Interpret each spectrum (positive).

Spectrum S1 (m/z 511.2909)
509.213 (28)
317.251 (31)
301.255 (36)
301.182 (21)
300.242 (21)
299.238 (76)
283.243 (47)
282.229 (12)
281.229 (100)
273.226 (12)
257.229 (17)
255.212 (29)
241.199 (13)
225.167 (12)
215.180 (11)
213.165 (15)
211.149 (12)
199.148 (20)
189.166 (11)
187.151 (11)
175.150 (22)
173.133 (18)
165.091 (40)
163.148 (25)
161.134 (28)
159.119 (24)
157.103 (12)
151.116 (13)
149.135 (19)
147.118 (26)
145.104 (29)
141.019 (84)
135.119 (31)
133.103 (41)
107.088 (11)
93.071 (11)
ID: Fragment formulas: 281.229 C21H29+, 141.019 C6H5O4+. Ion formula probably C27H43O9+. Observed at 278 s.

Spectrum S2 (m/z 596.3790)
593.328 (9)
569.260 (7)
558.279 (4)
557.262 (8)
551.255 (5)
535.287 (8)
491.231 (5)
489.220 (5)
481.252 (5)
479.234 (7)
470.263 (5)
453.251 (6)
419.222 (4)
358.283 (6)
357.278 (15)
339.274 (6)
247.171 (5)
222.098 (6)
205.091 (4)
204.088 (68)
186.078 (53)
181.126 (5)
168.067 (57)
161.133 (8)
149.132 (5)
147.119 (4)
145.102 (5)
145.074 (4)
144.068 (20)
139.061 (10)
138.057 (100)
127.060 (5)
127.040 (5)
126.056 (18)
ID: [M+H]+ of C32H53NO9; a weak lead is CC(=O)NC1C(OC2CC3C4CCC(C(C)CCC(=O)O)C4(C)CCC3C3(C)CCC(O)CC23)OC(CO)C(O)C1O or something close to it. Observed at 279 s.
Structure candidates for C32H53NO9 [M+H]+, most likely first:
- 11% CC(=O)NC1C(OC2CC3C4CCC(C(C)CCC(=O)O)C4(C)CCC3C3(C)CCC(O)CC23)OC(CO)C(O)C1O
- 8% CC(=O)NC1C(OC2CCC3(C)C(C2)CC(O)C2C3CCC3(C)C(C(C)CCC(=O)O)CCC23)OC(CO)C(O)C1O
- 5% CC(=O)NC1C(OC2CC3CC(O)CCC3(C)C3CCC4(C)C(C(C)CCC(=O)O)CCC4C23)OC(CO)C(O)C1O
- 5% CC(=O)NC1C(OC2CCC3(C)C(CCC4C3CC(O)C3(C)C(C(C)CCC(=O)O)CCC43)C2)OC(CO)C(O)C1O
- 4% CC(=O)NC1C(OC2CCC3(C)C(C2)C(O)CC2C4CCC(C(C)CCC(=O)O)C4(C)CCC23)OC(CO)C(O)C1O
- 67% other

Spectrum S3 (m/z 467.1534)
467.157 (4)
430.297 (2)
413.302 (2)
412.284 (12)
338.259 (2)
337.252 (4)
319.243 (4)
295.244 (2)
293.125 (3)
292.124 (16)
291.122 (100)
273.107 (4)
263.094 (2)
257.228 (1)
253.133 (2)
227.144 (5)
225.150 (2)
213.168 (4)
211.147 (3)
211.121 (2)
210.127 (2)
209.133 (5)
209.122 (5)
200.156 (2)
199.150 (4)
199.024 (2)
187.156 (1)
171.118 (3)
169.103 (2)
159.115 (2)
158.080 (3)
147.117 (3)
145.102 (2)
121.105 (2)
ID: Ion C20H28NaO11+, likely [M+Na]+ of C20H28O11; structure open. This scan alone may not settle the call. Observed at 287 s.
Structure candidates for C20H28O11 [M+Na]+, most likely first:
- 19% CC12CCC(C(=O)OC3OC(C(=O)O)C(O)C(O)C3O)C(CCC(=O)O)C1CCC2=O
- 81% other

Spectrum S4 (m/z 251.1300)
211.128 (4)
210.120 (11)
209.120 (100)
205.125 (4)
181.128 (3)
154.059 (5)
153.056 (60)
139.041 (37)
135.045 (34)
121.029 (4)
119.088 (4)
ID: Fragment formulas: 209.120 C12H17O3+, 153.056 C8H9O3+, 139.041 C7H7O3+, 135.045 C8H7O2+. Ion C14H19O4+, likely [M+H]+ of C14H18O4; structure open. Observed at 287 s.

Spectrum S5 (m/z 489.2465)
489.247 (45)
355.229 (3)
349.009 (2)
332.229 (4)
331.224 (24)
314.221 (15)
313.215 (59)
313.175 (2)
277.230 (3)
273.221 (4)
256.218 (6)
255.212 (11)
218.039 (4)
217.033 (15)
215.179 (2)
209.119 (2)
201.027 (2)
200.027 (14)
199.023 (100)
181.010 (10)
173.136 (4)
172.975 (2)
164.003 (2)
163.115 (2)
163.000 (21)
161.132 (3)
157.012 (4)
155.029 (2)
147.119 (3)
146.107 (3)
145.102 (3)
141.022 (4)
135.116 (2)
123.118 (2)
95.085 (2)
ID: [M+Na]+ of C25H38O8; probably Androsterone glucuronide, CC12CCC3C(CCC4CC(OC5OC(C(=O)O)C(O)C(O)C5O)CCC43C)C1CCC2=O or a near isomer. Observed at 290 s.
Structure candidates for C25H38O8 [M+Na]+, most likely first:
- 88% Androsterone glucuronide, CC12CCC3C(CCC4CC(OC5OC(C(=O)O)C(O)C(O)C5O)CCC43C)C1CCC2=O
- 5% 5alpha-dihydrotestosterone 17-O-(beta-glucuronate), CC12CCC(=O)CC1CCC1C2CCC2(C)C(OC3OC(C(=O)O)C(O)C(O)C3O)CCC12
- 7% other

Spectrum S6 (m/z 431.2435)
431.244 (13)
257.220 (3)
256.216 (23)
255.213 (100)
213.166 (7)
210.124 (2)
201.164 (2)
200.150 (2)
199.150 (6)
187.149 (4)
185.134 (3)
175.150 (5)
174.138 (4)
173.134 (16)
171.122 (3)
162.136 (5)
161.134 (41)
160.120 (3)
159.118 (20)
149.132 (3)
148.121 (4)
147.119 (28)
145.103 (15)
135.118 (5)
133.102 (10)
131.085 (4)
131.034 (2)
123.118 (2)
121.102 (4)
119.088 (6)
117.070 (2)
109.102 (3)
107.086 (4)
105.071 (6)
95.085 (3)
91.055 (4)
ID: [M+H-2H2O]+ of C25H38O8; probably Androsterone glucuronide, CC12CCC3C(CCC4CC(OC5OC(C(=O)O)C(O)C(O)C5O)CCC43C)C1CCC2=O or a near isomer. Observed at 290 s.
Structure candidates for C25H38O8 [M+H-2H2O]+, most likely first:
- 82% Androsterone glucuronide, CC12CCC3C(CCC4CC(OC5OC(C(=O)O)C(O)C(O)C5O)CCC43C)C1CCC2=O
- 6% 5alpha-dihydrotestosterone 17-O-(beta-glucuronate), CC12CCC(=O)CC1CCC1C2CCC2(C)C(OC3OC(C(=O)O)C(O)C(O)C3O)CCC12
- 12% other

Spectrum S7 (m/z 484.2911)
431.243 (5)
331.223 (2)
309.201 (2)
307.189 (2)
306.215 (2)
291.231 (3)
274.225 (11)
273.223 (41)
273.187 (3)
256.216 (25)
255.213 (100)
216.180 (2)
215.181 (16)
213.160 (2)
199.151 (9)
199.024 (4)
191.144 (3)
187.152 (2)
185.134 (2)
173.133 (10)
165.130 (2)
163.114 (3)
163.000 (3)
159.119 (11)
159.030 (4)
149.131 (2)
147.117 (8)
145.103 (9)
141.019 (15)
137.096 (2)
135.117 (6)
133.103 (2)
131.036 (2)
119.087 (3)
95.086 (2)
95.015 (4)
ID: [M+NH4]+ of C25H38O8; probably Androsterone glucuronide, CC12CCC3C(CCC4CC(OC5OC(C(=O)O)C(O)C(O)C5O)CCC43C)C1CCC2=O or a near isomer. Observed at 290 s.
Structure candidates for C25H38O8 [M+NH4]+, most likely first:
- 74% Androsterone glucuronide, CC12CCC3C(CCC4CC(OC5OC(C(=O)O)C(O)C(O)C5O)CCC43C)C1CCC2=O
- 5% 5alpha-dihydrotestosterone 17-O-(beta-glucuronate), CC12CCC(=O)CC1CCC1C2CCC2(C)C(OC3OC(C(=O)O)C(O)C(O)C3O)CCC12
- 21% other

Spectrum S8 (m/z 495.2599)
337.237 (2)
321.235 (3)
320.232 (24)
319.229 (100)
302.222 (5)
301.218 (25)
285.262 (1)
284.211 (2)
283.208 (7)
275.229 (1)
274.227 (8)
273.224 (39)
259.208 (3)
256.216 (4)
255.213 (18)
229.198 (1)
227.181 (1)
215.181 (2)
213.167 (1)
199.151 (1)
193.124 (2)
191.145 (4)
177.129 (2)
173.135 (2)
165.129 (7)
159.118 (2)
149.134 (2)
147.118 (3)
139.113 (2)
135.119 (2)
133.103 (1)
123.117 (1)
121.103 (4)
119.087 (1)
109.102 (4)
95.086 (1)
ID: Ion formula probably C26H39O9+. Observed at 304 s.
Structure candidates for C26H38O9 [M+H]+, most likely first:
- 11% CC12CCC3C(CCC4C(C)(C(=O)OC5OC(C(=O)O)C(O)C(O)C5O)CCCC34C)(CC1=O)C2 (in silico)
- 89% other

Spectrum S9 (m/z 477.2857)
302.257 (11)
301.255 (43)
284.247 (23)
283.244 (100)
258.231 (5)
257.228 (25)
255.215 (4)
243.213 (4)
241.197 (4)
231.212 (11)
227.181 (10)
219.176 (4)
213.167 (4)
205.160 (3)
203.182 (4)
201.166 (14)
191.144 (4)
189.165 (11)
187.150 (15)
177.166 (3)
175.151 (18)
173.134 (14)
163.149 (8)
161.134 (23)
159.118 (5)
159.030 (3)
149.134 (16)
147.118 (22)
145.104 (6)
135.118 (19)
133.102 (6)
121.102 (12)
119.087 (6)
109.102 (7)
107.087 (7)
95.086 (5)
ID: Ion formula probably C27H41O7+. Observed at 314 s.

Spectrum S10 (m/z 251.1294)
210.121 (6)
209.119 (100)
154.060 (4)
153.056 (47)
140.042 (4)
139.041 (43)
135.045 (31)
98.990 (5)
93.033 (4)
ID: Ion C14H19O4+, likely [M+H]+ of C14H18O4; structure open. Observed at 329 s.

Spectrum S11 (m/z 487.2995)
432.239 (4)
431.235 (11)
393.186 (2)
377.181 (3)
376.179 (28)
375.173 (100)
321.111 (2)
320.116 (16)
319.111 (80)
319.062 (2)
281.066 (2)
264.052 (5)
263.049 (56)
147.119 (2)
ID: [M+H]+ of C29H43O4P; best candidate, uncertain: CC(C)(C)c1cc2c(c(C(C)(C)C)c1)OP(=O)(O)Oc1c(cc(C(C)(C)C)cc1C(C)(C)C)C2. Observed at 468 s.
Structure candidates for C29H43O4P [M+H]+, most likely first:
- 58% CC(C)(C)c1cc2c(c(C(C)(C)C)c1)OP(=O)(O)Oc1c(cc(C(C)(C)C)cc1C(C)(C)C)C2
- 42% other

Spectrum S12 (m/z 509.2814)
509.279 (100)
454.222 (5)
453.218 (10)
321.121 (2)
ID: [M+Na]+ of C29H43O4P; best candidate, uncertain: CC(C)(C)c1cc2c(c(C(C)(C)C)c1)OP(=O)(O)Oc1c(cc(C(C)(C)C)cc1C(C)(C)C)C2. Another ion of the same compound would help confirm this. Observed at 468 s.

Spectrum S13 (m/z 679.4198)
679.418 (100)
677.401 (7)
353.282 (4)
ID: Ion formula probably C39H60NaO8+. This scan alone may not settle the call. Observed at 493 s.

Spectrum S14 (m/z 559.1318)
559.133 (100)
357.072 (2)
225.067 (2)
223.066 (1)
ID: Reads as siloxane background ion. This scan alone may not settle the call. Observed at 511 s.

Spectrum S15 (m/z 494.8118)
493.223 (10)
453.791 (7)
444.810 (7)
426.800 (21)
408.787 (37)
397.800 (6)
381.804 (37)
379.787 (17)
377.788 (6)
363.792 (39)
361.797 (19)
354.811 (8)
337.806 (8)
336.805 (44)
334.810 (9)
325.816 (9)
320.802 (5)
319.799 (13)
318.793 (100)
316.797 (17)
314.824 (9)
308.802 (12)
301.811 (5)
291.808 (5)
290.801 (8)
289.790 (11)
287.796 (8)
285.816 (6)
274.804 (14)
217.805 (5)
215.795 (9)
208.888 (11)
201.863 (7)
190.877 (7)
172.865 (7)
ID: Reads as inorganic or metal-containing ion. Observed at 656 s.

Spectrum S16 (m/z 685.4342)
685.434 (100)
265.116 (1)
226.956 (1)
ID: Ion formula probably C42H63NaO4P+. Another ion of the same compound would help confirm this. Observed at 686 s.

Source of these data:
Sample origin: Homo sapiens
Acquired on: maXis
Study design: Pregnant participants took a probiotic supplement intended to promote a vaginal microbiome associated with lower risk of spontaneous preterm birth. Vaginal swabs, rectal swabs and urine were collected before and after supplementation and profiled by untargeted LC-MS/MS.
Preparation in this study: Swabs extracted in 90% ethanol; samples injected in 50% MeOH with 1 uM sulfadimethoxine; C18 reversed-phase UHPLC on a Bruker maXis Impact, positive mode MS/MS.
Treatment: after probiotic supplement
Material: urine
Clinical group: pregnant
Method: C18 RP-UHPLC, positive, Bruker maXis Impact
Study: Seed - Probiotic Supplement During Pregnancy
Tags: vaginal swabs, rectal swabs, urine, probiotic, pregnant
